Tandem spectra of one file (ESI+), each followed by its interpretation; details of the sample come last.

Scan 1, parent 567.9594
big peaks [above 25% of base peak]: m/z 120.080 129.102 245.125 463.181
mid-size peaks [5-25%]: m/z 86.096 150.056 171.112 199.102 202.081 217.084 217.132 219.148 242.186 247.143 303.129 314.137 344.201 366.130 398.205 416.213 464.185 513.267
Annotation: Fragments with one fitting formula: 129.102 C6H13N2O+, 120.080 C8H10N+, 86.096 C5H12N+. Commonly read as 120.080 (phenylalanine immonium), though other structures fit. No confident formula. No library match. It comes off at 4.7 min.

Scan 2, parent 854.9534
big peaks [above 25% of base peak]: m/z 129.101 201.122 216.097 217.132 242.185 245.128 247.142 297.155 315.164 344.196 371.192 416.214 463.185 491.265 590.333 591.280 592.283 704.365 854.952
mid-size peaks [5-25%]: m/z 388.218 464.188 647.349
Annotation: No confident formula. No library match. It comes off at 4.7 min.

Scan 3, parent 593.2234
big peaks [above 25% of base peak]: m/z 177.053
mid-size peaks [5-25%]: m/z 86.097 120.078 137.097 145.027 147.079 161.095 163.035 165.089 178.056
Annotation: Ion formula probably C29H37O13+. (p = 0.70). It comes off at 4.8 min.

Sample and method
Source given for the study: food metagenome
Acquired on: maXis
Study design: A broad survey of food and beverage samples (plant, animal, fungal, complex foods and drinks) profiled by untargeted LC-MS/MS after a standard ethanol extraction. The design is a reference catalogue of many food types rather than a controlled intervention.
Run details: material: Sweet_potato_baked_peel_eaten_fat_added_in_cooking; extract: ethanol-water (19:1); setting: solid material, frozen; food category: food_source_plant; method: C18 reverse phase UHPLC, ESI positive, Bruker maXis impact HD
Data set: GFOP - Food - Beverage - Data set 1
